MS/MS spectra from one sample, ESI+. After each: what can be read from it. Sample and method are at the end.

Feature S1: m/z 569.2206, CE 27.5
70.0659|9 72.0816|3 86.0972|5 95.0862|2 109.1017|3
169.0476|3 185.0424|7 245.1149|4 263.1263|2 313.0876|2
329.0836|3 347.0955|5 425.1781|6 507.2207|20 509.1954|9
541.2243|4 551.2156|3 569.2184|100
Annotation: Losses from the precursor: C12H20O10 to 245.1149. Small ions: 109.1017 C8H13+, 95.0862 C7H11+. Formula: undetermined. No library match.

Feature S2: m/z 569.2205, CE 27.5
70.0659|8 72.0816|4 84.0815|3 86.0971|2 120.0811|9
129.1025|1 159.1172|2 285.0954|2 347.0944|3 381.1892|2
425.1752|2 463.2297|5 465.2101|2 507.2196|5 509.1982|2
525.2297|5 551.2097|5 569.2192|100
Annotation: Losses from the precursor: H2O to 551.2097. Small ions: 159.1172 C12H15+, 129.1025 C6H13N2O+, 120.0811 C8H10N+, 86.0971 C5H12N+. Often a marker: 120.0811 (phenylalanine immonium); isomers are possible. Formula: undetermined. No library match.

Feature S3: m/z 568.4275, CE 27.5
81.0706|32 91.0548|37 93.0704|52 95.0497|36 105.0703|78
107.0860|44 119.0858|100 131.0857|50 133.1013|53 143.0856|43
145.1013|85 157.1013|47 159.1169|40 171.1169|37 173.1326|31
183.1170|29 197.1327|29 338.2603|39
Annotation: Small ions: 173.1326 C13H17+, 171.1169 C13H15+, 159.1169 C12H15+, 157.1013 C12H13+, 145.1013 C11H13+, 143.0856 C11H11+, 133.1013 C10H13+, 131.0857 C10H11+, 119.0858 C9H11+, 107.0860 C8H11+, 105.0703 C8H9+, 95.0497 C6H7O+, 93.0704 C7H9+, 91.0548 C7H7+. Often a marker: 91.0548 (benzyl or tropylium); isomers are possible. Formula: undetermined. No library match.

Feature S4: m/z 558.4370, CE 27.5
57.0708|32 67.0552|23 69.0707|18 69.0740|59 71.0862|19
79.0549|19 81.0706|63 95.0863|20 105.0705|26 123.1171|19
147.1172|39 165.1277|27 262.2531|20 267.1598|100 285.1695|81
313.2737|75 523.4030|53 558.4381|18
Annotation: Tentative formulas, best first: C31H60NO7+ (score 0.59, explains 63%). If C31H60NO7+: fragments: 313.2737 C19H37O3+, 285.1695 C15H25O5+, 267.1598 C15H23O4+, 262.2531 C18H32N+, 165.1277 C11H17O+, 147.1172 C11H15+, 123.1171 C9H15+, 105.0705 C8H9+, 95.0863 C7H11+, 81.0706 C6H9+, 79.0549 C6H7+, 71.0862 C5H11+, 69.0707 C5H9+, 67.0552 C5H7+, 57.0708 C4H9+. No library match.

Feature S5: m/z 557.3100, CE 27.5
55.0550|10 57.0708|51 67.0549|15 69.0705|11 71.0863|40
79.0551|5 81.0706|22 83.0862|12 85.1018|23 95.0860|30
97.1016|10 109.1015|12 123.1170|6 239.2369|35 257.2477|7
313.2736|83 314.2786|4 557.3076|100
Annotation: Small ions: 123.1170 C9H15+, 109.1015 C8H13+, 97.1016 C7H13+, 95.0860 C7H11+, 85.1018 C6H13+, 69.0705 C5H9+. Formula: undetermined. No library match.

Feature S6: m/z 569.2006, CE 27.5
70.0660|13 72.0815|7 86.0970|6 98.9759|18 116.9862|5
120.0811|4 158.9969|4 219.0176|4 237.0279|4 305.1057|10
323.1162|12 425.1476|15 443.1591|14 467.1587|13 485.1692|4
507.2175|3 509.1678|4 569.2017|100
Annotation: Small ions: 120.0811 C8H10N+, 86.0970 C5H12N+. Often a marker: 120.0811 (phenylalanine immonium), 86.0970 (leucine or isoleucine immonium); isomers are possible. Formula: undetermined. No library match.

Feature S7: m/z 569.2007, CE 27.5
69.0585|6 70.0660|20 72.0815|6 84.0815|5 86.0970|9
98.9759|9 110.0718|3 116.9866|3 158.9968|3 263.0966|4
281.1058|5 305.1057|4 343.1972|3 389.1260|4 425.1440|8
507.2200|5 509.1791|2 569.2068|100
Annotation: Small ions: 110.0718 C5H8N3+, 86.0970 C5H12N+, 84.0815 C5H10N+. Often a marker: 110.0718 (histidine immonium), 86.0970 (leucine or isoleucine immonium), 84.0815 (lysine or pipecolate immonium); isomers are possible. Formula: undetermined. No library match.

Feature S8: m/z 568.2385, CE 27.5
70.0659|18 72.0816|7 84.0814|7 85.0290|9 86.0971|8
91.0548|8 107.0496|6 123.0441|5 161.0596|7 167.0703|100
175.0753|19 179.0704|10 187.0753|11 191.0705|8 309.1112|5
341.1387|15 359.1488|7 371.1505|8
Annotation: Tentatively COc1cc(C2Oc3c(OC)cc(C=CCO)cc3C2COC2OC(CO)C(O)C(O)C2O)cc(OC)c1O or a related isomer (C27H34O12, [M+NH4]+). (p = 0.51).
Annotated peaks: 371.1505 C21H23O6+ | 359.1488 C20H23O6+ | 341.1387 C20H21O5+ | 191.0705 C11H11O3+ | 187.0753 C12H11O2+ | 179.0704 C10H11O3+ | 175.0753 C11H11O2+ | 167.0703 C9H11O3+ | 161.0596 C10H9O2+ | 123.0441 C7H7O2+ | 107.0496 C7H7O+ | 91.0548 C7H7+ | 85.0290 C4H5O2+

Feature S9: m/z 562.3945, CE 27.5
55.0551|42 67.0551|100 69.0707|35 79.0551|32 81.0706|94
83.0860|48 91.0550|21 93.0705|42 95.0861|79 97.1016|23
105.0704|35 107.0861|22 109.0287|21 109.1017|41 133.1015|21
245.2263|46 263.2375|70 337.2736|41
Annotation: Ion formula probably C29H56NO9+. This spectrum alone may not be enough to confirm it. (p = 0.55).
Annotated peaks: 337.2736 C21H37O3+ | 263.2375 C18H31O+ | 245.2263 C18H29+ | 133.1015 C10H13+ | 109.1017 C8H13+ | 109.0287 C6H5O2+ | 107.0861 C8H11+ | 105.0704 C8H9+ | 97.1016 C7H13+ | 95.0861 C7H11+ | 93.0705 C7H9+ | 91.0550 C7H7+ | 83.0860 C6H11+ | 81.0706 C6H9+ | 79.0551 C6H7+ | 69.0707 C5H9+ | 67.0551 C5H7+ | 55.0551 C4H7+

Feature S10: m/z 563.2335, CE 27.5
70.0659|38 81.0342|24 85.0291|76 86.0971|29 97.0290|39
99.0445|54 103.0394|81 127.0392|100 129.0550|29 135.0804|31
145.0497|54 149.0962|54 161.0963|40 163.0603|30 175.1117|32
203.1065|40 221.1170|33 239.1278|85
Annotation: Losses from the precursor: C12H20O10 to 239.1278. Small ions: 163.0603 C6H11O5+, 149.0962 C10H13O+, 145.0497 C6H9O4+, 135.0804 C9H11O+, 129.0550 C6H9O3+, 127.0392 C6H7O3+, 103.0394 C4H7O3+, 99.0445 C5H7O2+, 97.0290 C5H5O2+, 86.0971 C5H12N+, 85.0291 C4H5O2+. Often a marker: 163.0603 (hexose oxonium), 86.0971 (leucine or isoleucine immonium); isomers are possible. Formula: undetermined. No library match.

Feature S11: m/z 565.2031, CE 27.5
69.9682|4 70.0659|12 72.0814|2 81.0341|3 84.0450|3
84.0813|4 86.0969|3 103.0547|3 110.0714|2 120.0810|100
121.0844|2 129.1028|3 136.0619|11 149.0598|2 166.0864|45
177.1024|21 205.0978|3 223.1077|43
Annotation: Small ions: 136.0619 C5H6N5+, 120.0810 C8H10N+. Often a marker: 120.0810 (phenylalanine immonium); isomers are possible. Formula: undetermined. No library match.

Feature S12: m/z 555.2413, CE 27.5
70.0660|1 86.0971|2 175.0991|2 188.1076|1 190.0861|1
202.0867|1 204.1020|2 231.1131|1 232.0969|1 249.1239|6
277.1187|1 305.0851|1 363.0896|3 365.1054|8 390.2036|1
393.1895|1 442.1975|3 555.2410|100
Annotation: Losses from the precursor: C6H10O5 to 393.1895. Small ions: 86.0971 C5H12N+. Often a marker: 86.0971 (leucine or isoleucine immonium); isomers are possible. Formula: undetermined. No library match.

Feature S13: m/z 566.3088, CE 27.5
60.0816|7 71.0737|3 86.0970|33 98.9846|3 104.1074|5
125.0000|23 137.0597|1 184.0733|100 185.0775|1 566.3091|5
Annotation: Small ions: 86.0970 C5H12N+. Tentative formulas, best first: C26H49NO10P+ (score 0.48, explains 82%); C31H45NNaO7+ (score 0.40, explains 82%). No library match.

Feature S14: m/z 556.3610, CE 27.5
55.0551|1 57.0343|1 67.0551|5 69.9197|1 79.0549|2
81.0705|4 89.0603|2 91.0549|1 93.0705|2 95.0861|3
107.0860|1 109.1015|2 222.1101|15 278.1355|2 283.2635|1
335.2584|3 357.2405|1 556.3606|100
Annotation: Small ions: 109.1015 C8H13+, 107.0860 C8H11+, 95.0861 C7H11+, 93.0705 C7H9+, 91.0549 C7H7+, 89.0603 C4H9O2+, 81.0705 C6H9+, 79.0549 C6H7+. Formula: undetermined. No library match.

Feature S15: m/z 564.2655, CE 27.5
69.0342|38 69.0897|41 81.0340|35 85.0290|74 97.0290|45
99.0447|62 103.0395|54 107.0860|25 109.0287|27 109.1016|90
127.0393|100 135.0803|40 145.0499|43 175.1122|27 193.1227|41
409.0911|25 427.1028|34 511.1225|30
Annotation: Likely formula C25H38O13 ([M+NH4]+, ion C25H42NO13+). (p = 0.72).
Annotated peaks: 193.1227 C12H17O2+ | 175.1122 C12H15O+ | 145.0499 C6H9O4+ | 135.0803 C9H11O+ | 127.0393 C6H7O3+ | 109.1016 C8H13+ | 109.0287 C6H5O2+ | 107.0860 C8H11+ | 103.0395 C4H7O3+ | 99.0447 C5H7O2+ | 97.0290 C5H5O2+ | 85.0290 C4H5O2+ | 81.0340 C5H5O+ | 69.0342 C4H5O+

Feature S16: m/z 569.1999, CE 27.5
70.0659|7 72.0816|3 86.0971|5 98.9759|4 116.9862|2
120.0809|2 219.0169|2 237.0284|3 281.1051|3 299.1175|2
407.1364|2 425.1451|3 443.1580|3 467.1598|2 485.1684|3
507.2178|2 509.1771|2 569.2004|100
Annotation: Small ions: 120.0809 C8H10N+, 86.0971 C5H12N+. Often a marker: 120.0809 (phenylalanine immonium), 86.0971 (leucine or isoleucine immonium); isomers are possible. Formula: undetermined. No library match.

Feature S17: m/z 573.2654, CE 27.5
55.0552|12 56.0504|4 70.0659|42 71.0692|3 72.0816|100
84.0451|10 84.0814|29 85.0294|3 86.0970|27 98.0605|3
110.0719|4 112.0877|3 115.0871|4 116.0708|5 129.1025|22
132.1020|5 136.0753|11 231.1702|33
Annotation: Small ions: 129.1025 C6H13N2O+, 116.0708 C5H10NO2+, 86.0970 C5H12N+, 84.0814 C5H10N+, 84.0451 C4H6NO+. Often a marker: 86.0970 (leucine or isoleucine immonium), 84.0814 (lysine or pipecolate immonium); isomers are possible. Formula: undetermined. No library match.

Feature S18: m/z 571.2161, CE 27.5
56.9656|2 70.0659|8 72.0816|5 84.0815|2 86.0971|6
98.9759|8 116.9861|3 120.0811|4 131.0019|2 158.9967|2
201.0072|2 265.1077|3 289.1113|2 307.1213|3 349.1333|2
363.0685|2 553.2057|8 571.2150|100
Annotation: Losses from the precursor: H2O to 553.2057. Small ions: 120.0811 C8H10N+, 86.0971 C5H12N+. Often a marker: 120.0811 (phenylalanine immonium), 86.0971 (leucine or isoleucine immonium); isomers are possible. Formula: undetermined. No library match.

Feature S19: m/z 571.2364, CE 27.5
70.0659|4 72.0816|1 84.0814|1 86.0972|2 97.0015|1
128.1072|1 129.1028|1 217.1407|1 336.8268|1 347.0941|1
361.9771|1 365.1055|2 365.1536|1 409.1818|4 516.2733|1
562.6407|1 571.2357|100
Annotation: Small ions: 129.1028 C6H13N2O+, 128.1072 C7H14NO+, 84.0814 C5H10N+. Often a marker: 84.0814 (lysine or pipecolate immonium); isomers are possible. Formula: undetermined. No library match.

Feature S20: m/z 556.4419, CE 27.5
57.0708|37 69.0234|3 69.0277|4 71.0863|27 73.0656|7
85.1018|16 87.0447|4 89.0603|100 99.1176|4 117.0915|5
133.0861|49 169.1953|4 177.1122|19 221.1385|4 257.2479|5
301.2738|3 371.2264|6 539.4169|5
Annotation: Likely Octaethylene glycol monododecyl ether, CCCCCCCCCCCCOCCOCCOCCOCCOCCOCCOCCOCCO or a close isomer (C28H58O9, [M+NH4]+). Class: Organooxygen compounds. (p = 0.74).
Structure candidates for C28H58O9 [M+NH4]+, most likely first: Octaethylene glycol monododecyl ether, CCCCCCCCCCCCOCCOCCOCCOCCOCCOCCOCCOCCO (0.74) | not listed (0.26)
Annotated peaks: 539.4169 C28H59O9+ loss of NH3 | 257.2479 C16H33O2+ | 177.1122 C8H17O4+ | 169.1953 C12H25+ | 133.0861 C6H13O3+ | 117.0915 C6H13O2+ | 89.0603 C4H9O2+ | 87.0447 C4H7O2+ | 85.1018 C6H13+ | 73.0656 C4H9O+ | 71.0863 C5H11+ | 57.0708 C4H9+

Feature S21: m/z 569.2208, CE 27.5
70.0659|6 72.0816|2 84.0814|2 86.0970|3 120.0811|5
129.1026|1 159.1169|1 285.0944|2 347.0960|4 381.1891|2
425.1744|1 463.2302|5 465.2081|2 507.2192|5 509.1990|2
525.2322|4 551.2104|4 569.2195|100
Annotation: Losses from the precursor: H2O to 551.2104, CO2 to 525.2322. Small ions: 159.1169 C12H15+, 129.1026 C6H13N2O+, 120.0811 C8H10N+, 86.0970 C5H12N+, 84.0814 C5H10N+. Often a marker: 120.0811 (phenylalanine immonium), 86.0970 (leucine or isoleucine immonium), 84.0814 (lysine or pipecolate immonium); isomers are possible. Formula: undetermined. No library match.

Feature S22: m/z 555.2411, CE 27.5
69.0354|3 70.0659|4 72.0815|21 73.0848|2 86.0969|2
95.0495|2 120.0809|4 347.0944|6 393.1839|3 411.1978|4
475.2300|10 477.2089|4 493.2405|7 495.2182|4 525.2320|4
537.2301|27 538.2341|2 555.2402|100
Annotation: Losses from the precursor: CH2O to 525.2320. Small ions: 120.0809 C8H10N+, 95.0495 C6H7O+, 86.0969 C5H12N+. Formula: undetermined. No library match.

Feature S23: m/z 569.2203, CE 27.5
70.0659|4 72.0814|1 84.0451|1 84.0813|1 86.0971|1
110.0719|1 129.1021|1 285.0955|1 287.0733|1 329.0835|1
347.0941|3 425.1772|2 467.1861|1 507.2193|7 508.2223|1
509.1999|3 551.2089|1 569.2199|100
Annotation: Losses from the precursor: C2H4O2 to 509.1999. Small ions: 129.1021 C6H13N2O+, 110.0719 C5H8N3+, 86.0971 C5H12N+, 84.0813 C5H10N+, 84.0451 C4H6NO+, 72.0814 C4H10N+. Often a marker: 84.0813 (lysine or pipecolate immonium); isomers are possible. Formula: undetermined. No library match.

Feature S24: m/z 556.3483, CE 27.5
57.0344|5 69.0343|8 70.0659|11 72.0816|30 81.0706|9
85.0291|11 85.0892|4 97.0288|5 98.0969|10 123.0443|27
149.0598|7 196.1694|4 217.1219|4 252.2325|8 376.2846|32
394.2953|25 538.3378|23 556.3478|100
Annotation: Ion formula probably C29H50NO9+. (p = 0.82).
Annotated peaks: 556.3478 C29H50NO9+ precursor | 538.3378 C29H48NO8+ loss of H2O | 394.2953 C23H40NO4+ | 376.2846 C23H38NO3+ | 252.2325 C16H30NO+ | 217.1219 C14H17O2+ | 196.1694 C12H22NO+ | 149.0598 C9H9O2+ | 123.0443 C7H7O2+ | 98.0969 C6H12N+ | 97.0288 C5H5O2+ | 85.0291 C4H5O2+ | 81.0706 C6H9+ | 72.0816 C4H10N+ | 70.0659 C4H8N+ | 69.0343 C4H5O+ | 57.0344 C3H5O+

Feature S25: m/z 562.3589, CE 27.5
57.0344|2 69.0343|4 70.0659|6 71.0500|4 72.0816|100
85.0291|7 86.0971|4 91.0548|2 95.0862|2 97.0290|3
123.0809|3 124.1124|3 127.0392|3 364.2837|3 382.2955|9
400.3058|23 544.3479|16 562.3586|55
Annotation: Likely formula C28H51NO10 ([M+H]+, ion C28H52NO10+). (p = 0.78).
Annotated peaks: 562.3586 C28H52NO10+ precursor | 544.3479 C28H50NO9+ loss of H2O | 400.3058 C22H42NO5+ | 382.2955 C22H40NO4+ | 86.0971 C5H12N+ | 85.0291 C4H5O2+ | 72.0816 C4H10N+ | 71.0500 C4H7O+ | 70.0659 C4H8N+ | 69.0343 C4H5O+
